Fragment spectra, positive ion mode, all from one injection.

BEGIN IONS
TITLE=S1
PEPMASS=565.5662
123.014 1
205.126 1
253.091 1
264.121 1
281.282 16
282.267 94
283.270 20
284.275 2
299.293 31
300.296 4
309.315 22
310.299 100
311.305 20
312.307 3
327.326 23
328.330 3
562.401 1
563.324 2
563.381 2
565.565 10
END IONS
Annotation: Candidate ion formulas, none certain: C36H73N2O2+ (score 0.35, explains 63%). RT 7.4 min.

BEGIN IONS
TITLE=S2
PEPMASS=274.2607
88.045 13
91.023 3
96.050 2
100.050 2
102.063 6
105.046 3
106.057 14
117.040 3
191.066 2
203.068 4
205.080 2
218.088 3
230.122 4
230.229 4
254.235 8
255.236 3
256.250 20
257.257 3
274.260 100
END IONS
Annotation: Losses from the precursor: H2O to 256.250. RT 8.2 min.

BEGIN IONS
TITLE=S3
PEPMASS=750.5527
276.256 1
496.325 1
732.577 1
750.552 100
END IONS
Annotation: Best ion formula, uncertain: C41H77NNaO9+. A better scan would help confirm this. RT 7.1 min.

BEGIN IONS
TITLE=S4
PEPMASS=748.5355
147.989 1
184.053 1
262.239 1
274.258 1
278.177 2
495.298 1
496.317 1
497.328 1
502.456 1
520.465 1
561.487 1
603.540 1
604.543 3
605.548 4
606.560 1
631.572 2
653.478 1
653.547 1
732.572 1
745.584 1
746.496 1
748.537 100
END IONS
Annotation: Best ion formula, uncertain: C41H75NNaO9+. Another ion of the same compound would help confirm this. RT 6.8 min.

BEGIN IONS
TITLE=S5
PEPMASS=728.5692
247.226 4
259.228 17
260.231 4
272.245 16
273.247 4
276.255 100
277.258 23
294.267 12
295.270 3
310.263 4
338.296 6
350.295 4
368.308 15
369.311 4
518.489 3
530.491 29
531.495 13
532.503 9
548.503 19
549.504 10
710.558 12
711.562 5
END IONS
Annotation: Best ion formula, uncertain: C41H78NO9+. A better scan would help confirm this. RT 7.1 min.

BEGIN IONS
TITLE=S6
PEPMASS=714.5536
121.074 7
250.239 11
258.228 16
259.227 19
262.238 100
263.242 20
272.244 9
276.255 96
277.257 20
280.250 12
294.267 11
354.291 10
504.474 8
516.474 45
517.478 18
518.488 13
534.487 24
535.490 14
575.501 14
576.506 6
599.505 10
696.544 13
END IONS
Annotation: A weak lead: HexCer 34:2;O3, C40H75NO9, [M+H]+. RT 7.0 min.
Fragment ions: 259.227 C15H31O3+; 262.238 C14H32NO3+; 534.487 C34H64NO3+ (C6H12O6 lost); 535.490 C38H63O+ (C2H13NO8 lost); 575.501 C37H67O4+ (C3H9NO5 lost); 599.505 C39H67O4+ (CH9NO5 lost); 696.544 C40H74NO8+ (H2O lost)

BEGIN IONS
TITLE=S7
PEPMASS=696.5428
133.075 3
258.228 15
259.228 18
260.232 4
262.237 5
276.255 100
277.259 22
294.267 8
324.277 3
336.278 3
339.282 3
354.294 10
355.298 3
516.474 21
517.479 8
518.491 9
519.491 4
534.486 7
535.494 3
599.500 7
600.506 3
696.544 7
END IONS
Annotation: Best ion formula, uncertain: C40H74NO8+. Another ion of the same compound would help confirm this. RT 6.9 min.

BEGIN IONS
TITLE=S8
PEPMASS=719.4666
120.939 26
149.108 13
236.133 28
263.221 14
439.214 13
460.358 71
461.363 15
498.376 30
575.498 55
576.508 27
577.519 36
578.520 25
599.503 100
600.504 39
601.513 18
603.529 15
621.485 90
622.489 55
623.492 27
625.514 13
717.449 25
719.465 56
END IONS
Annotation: Best ion formula, uncertain: C39H69NaO8P+. A better scan would help confirm this. RT 6.8 min.

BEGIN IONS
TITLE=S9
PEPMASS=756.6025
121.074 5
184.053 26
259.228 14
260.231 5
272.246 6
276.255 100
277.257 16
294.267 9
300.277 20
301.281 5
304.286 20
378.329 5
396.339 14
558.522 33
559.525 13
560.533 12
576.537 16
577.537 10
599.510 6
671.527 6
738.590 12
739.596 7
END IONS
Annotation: Best ion formula, uncertain: C43H82NO9+. A better scan would help confirm this. RT 7.6 min.

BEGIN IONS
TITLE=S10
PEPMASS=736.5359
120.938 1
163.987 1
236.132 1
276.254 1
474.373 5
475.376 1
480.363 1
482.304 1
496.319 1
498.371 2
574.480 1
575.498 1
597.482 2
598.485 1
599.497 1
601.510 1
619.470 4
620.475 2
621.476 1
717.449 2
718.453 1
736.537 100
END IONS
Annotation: Best ion formula, uncertain: C40H75NNaO9+. Another ion of the same compound would help confirm this. RT 7.0 min.

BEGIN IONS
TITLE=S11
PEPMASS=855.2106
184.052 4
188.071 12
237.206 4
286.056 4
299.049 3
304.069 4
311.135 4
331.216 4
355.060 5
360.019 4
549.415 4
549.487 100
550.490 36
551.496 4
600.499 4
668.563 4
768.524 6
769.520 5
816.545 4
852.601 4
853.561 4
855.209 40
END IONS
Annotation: Best ion formula, uncertain: C42H40NaO18+. A better scan would help confirm this. Some main peaks are unassigned, so the spectrum may be mixed. RT 7.7 min.

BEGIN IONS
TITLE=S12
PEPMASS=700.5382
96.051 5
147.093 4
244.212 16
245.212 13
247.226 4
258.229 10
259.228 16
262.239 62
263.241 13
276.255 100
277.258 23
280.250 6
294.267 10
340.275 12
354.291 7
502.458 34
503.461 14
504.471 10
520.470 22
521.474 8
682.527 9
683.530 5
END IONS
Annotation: Best ion formula, uncertain: C39H74NO9+. RT 6.7 min.
Fragment ions: 245.212 C14H29O3+; 247.226 C14H31O3+; 259.228 C15H31O3+; 262.239 C14H32NO3+; 340.275 C24H36O+•; 520.470 C33H62NO3+ (C6H12O6 lost); 682.527 C39H72NO8+ (H2O lost)

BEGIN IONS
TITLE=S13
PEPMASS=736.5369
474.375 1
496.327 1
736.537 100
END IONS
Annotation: Best ion formula, uncertain: C40H75NNaO9+. Another ion of the same compound would help confirm this. RT 6.9 min.

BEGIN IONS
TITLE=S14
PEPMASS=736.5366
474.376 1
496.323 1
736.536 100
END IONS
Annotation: Best ion formula, uncertain: C40H75NNaO9+. Another ion of the same compound would help confirm this. RT 6.9 min.

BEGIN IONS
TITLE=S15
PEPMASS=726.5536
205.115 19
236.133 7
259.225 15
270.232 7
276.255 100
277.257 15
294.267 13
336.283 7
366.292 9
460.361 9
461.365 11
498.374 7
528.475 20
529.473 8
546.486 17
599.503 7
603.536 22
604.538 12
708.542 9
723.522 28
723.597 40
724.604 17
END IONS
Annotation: Probably HexCer 35:3;O3, C41H75NO9, as [M+H]+. A better scan would help confirm this. RT 6.8 min.
Fragment ions: 259.225 C15H31O3+; 276.255 C15H34NO3+; 460.361 C25H50NO6+; 461.365 C29H49O4+; 599.503 C39H67O4+ (C2H9NO5 lost); 603.536 C39H71O4+ (C2H5NO5 lost); 708.542 C41H74NO8+ (H2O lost)

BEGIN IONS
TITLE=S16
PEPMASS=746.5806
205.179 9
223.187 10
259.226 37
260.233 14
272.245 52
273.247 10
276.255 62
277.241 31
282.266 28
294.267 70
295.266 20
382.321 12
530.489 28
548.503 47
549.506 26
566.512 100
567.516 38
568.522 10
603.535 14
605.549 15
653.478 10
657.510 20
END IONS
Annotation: A weak lead: HexCer 35:1;O4, C41H79NO10, [M+H]+. RT 6.5 min.
Fragment ions: 259.226 C15H31O3+; 277.241 C18H31NO+•; 382.321 C27H42O+•; 548.503 C35H66NO3+ (C6H14O7 lost); 549.506 C39H65O+ (C2H15NO9 lost); 566.512 C35H68NO4+ (C6H12O6 lost); 603.535 C39H71O4+ (C2H9NO6 lost); 605.549 C39H73O4+ (C2H7NO6 lost); 657.510 C41H69O6+ (H11NO4 lost)

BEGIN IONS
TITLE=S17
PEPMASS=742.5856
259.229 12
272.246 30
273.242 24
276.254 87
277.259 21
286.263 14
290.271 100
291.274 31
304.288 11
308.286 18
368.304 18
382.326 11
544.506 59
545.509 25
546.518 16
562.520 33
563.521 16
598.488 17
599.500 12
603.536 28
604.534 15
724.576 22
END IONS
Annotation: Best ion formula, uncertain: C42H80NO9+. RT 7.3 min.
Fragment ions: 259.229 C18H29N+•; 273.242 C16H33O3+; 276.254 C15H34NO3+; 546.518 C40H66+•; 562.520 C36H68NO3+ (C6H12O6 lost); 599.500 C39H67O4+ (C3H13NO5 lost); 603.536 C39H71O4+ (C3H9NO5 lost); 724.576 C42H78NO8+ (H2O lost)

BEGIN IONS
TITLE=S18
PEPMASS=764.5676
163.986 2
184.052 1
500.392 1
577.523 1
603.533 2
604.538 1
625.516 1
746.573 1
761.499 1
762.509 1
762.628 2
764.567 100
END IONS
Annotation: Best ion formula, uncertain: C42H79NNaO9+. Another ion of the same compound would help confirm this. RT 7.3 min.
Fragment ions: 184.052 C12H8O2+•; 577.523 C40H67NO+•; 764.567 C42H79NNaO9+ precursor

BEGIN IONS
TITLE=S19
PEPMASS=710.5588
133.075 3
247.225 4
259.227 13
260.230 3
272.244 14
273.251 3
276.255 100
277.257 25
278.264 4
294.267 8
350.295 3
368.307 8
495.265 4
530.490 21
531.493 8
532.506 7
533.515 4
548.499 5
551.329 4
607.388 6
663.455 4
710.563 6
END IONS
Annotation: Probably HexCer 35:3;O2, C41H75NO8, as [M+H]+. A better scan would help confirm this. RT 7.1 min.
Fragment ions: 259.227 C15H31O3+; 276.255 C15H34NO3+; 710.563 C41H76NO8+ precursor

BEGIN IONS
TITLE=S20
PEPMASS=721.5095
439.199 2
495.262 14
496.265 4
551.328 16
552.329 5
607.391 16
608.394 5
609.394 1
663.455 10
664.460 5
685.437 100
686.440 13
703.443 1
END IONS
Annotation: Best ion formula, uncertain: C44H70N2O4P+. Another ion of the same compound would help confirm this. Some main peaks are unassigned, so the spectrum may be mixed. RT 8.5 min.

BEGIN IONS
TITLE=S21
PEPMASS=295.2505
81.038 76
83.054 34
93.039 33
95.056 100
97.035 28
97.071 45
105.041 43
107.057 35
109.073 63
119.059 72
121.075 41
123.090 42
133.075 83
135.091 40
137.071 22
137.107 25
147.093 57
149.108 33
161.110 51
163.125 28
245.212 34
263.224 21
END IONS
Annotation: Losses from the precursor: CH4O to 263.224. By mass alone: 137.107 C8H13N2+, 121.075 C7H9N2+. RT 6.6 min.

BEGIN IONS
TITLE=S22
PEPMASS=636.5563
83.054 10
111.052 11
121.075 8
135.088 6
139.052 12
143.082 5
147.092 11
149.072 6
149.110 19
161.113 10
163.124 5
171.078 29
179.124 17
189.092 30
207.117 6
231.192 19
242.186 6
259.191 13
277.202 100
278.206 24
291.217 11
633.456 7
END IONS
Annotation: By mass alone: 147.092 C9H11N2+, 143.082 C6H11N2O2+. RT 8.2 min.

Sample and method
Organism: Amanita porphyria
Mass spectrometer: impact HD
Material: mushroom fruiting body tissue
Extract: methanol
Setting: wild collected, mushroom festival, rural
Title: Mount Pisgah Mushrooms 2019 Samples
Keywords: Mushrooms, Mount Pisgah
